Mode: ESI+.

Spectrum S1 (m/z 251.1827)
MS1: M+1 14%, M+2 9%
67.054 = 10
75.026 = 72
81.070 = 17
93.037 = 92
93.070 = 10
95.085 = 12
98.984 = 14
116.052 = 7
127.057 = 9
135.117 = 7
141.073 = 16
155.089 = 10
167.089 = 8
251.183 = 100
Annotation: Low-mass fragments fit 135.117 C10H15+, 95.085 C7H11+, 93.070 C7H9+, 81.070 C6H9+, 67.054 C5H7+. No formula scored well. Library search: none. Retention time: 459 s. CE 35.

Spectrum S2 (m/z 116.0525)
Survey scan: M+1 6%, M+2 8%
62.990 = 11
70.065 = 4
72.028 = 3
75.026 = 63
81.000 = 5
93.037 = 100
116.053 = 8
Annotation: Probably not a sample metabolite as such: aluminium adduct ion, AlC3H9N2O+. Confidence 0.74. Retention time: 459 s. CE 35.

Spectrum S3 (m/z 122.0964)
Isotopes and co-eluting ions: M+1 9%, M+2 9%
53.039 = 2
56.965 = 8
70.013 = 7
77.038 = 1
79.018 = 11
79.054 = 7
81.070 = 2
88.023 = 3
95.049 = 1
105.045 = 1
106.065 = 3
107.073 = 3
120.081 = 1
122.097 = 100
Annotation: Ion C8H12N+, likely [M+H]+ of C8H11N; structure open. Retention time: 459 s. CE 35.

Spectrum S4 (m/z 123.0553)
53.038 = 5 <C4H5+ (C2H2N2O lost)>
56.965 = 19
67.054 = 3 <C5H7+ (CN2O lost)>
70.012 = 13
78.034 = 3 <C5H4N+ (CH3NO lost)>
79.018 = 26 <C5H3O+ (CH4N2 lost)>
79.054 = 2
80.049 = 43 <C5H6N+ (HNCO lost)>
81.070 = 5
88.023 = 5
95.060 = 2 <C5H7N2+ (CO lost)>
95.085 = 3
96.044 = 15 <C5H6NO+ (HCN lost)>
123.055 = 100 <C6H7N2O+ (precursor)>
Annotation: Likely Nicotinamide, NC(=O)c1cccnc1 (C6H6N2O, [M+H]+). Likely class: Pyridines and derivatives. Confidence 0.87. The spectrum may be mixed. Retention time: 459 s. CE 35.
Candidates for C6H6N2O [M+H]+, with the chance of each: Nicotinamide, NC(=O)c1cccnc1 (87%); something else (13%)

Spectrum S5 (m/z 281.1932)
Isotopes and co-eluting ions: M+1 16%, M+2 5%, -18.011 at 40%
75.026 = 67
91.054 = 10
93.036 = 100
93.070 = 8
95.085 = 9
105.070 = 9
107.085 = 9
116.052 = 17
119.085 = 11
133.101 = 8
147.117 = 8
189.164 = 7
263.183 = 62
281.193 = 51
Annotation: Neutral losses: H2O to 263.183. Formula candidates: C17H29OS+, score 0.59. Assuming C17H29OS+: peaks explained: 263.183 C17H27S+, 189.164 C14H21+, 147.117 C11H15+, 133.101 C10H13+, 119.085 C9H11+, 107.085 C8H11+, 105.070 C8H9+, 95.085 C7H11+, 93.070 C7H9+, 93.036 C3H9OS+, 91.054 C7H7+, 75.026 C3H7S+. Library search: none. Retention time: 459 s. CE 35.

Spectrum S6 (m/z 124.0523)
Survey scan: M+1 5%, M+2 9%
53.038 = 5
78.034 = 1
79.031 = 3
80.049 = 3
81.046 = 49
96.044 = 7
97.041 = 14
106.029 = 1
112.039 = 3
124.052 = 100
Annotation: Neutral losses: HCN to 97.041, HNCO to 81.046. Low-mass fragments fit 96.044 C5H6NO+, 80.049 C5H6N+, 53.038 C4H5+. Formula candidates: C3H11NO2P+, score 0.09. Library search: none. Retention time: 460 s. CE 35.

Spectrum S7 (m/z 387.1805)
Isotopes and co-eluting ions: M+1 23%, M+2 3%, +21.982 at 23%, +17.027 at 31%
105.070 = 100 <C8H9+>
106.073 = 56
121.065 = 2
Annotation: Ion C22H27O6+, likely [M+H]+ of C22H26O6; structure open. Confidence 0.84. Retention time: 461 s. CE 35.
Candidates for C22H26O6 [M+H]+, with the chance of each: Cc1ccc(C2OC3COC(c4ccc(C)cc4)OC3C(C(O)CO)O2)cc1 (49%); Cc1ccc(C2OCC(C3OC(c4ccc(C)cc4)OC3C(O)CO)O2)cc1 (5%); Cc1ccc(C2OCC(C(O)C(O)C3COC(c4ccc(C)cc4)O3)O2)cc1 (3%); something else (43%)

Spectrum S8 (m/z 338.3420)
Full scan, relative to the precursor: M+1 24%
69.070 = 23 <C5H9+>
71.085 = 10 <C5H11+>
81.070 = 13 <C6H9+>
83.085 = 22 <C6H11+>
95.085 = 18 <C7H11+>
97.101 = 24 <C7H13+>
109.101 = 13 <C8H13+>
111.117 = 14 <C8H15+>
114.091 = 10 <C6H12NO+>
121.101 = 13 <C9H13+>
135.117 = 14 <C10H15+>
303.305 = 22 <C22H39+ (H2O + NH3 lost)>
321.316 = 30 <C22H41O+ (NH3 lost)>
338.342 = 100 <C22H44NO+ (precursor)>
Annotation: Ion C22H44NO+, likely [M+H]+ of C22H43NO; structure open. Confidence 0.97. Retention time: 461 s. CE 35.

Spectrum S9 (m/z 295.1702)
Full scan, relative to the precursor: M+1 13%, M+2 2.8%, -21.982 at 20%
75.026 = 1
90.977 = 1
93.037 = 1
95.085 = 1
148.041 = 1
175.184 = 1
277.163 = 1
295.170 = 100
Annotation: Reads as siloxane background ion. A better scan would help confirm this. Confidence 0.93. Retention time: 461 s. CE 35.

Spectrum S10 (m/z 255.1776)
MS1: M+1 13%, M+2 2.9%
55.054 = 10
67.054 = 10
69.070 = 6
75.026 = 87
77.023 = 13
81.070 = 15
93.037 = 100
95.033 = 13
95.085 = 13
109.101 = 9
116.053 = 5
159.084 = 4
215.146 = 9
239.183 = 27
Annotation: Formula candidates: C15H27OS+, score 0.74. Assuming C15H27OS+: fragment formulas: 215.146 C12H23OS+, 109.101 C8H13+, 95.085 C7H11+, 93.037 C3H9OS+, 81.070 C6H9+, 75.026 C3H7S+, 69.070 C5H9+, 67.054 C5H7+, 55.054 C4H7+. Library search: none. Retention time: 461 s. CE 35.

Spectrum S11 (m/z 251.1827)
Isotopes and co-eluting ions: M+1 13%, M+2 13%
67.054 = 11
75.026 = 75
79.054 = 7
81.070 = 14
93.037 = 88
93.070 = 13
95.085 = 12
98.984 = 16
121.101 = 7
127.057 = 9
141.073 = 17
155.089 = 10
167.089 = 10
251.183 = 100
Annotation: Low-mass fragments fit 121.101 C9H13+, 95.085 C7H11+, 93.070 C7H9+, 81.070 C6H9+, 79.054 C6H7+, 67.054 C5H7+. No formula scored well. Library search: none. Retention time: 462 s. CE 35.

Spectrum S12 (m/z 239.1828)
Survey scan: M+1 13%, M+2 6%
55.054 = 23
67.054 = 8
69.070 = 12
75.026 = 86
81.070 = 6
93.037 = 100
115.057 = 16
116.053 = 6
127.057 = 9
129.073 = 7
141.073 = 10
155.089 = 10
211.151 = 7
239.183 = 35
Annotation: Low-mass fragments fit 81.070 C6H9+, 69.070 C5H9+, 67.054 C5H7+, 55.054 C4H7+. No formula scored well. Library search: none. Retention time: 462 s. CE 35.

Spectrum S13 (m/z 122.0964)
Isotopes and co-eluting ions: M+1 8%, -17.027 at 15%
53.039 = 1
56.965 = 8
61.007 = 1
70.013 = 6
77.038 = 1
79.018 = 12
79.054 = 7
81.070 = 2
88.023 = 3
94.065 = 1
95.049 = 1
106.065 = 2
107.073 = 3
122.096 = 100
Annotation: Ion C8H12N+, likely [M+H]+ of C8H11N; structure open. Retention time: 462 s. CE 35.

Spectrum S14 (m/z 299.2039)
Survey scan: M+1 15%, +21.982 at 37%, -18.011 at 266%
75.026 = 100 <C3H7S+>
79.054 = 15 <C6H7+>
81.070 = 28 <C6H9+>
91.054 = 13 <C7H7+>
93.037 = 82 <C3H9OS+>
93.070 = 16 <C7H9+>
95.085 = 22 <C7H11+>
105.070 = 12 <C8H9+ (C9H22O2S lost)>
109.065 = 12 <C7H9O+ (C10H22OS lost)>
119.086 = 13 <C9H11+ (C8H20O2S lost)>
183.138 = 15 <C11H19O2+ (C6H12S lost)>
263.183 = 38 <C17H27S+ (2 H2O lost)>
281.051 = 11
281.194 = 27 <C17H29OS+ (H2O lost)>
Annotation: Tentative composition C17H31O2S+. Confidence 0.51. Retention time: 462 s. CE 35.

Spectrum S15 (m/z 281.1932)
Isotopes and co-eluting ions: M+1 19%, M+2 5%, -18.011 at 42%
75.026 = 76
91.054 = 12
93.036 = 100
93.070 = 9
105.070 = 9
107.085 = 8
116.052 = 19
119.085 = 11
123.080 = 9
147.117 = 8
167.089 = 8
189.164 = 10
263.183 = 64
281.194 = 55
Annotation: Neutral losses: H2O to 263.183. Formula candidates: C17H29OS+, score 0.57. Assuming C17H29OS+: peaks explained: 263.183 C17H27S+, 189.164 C14H21+, 167.089 C10H15S+, 147.117 C11H15+, 123.080 C8H11O+, 119.085 C9H11+, 107.085 C8H11+, 105.070 C8H9+, 93.070 C7H9+, 93.036 C3H9OS+, 91.054 C7H7+, 75.026 C3H7S+. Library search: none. Retention time: 463 s. CE 35.

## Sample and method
Sample origin: Homo sapiens
Mass spectrometer: Thermo Orbitrap Fusion Lumos Tribrid
Run details: material: pre-infusion CD19 CAR-T cells; method: reversed-phase positive mode; clinical group: leukemia; sample source: CAR-T cells; outcome: Long term responders
Study: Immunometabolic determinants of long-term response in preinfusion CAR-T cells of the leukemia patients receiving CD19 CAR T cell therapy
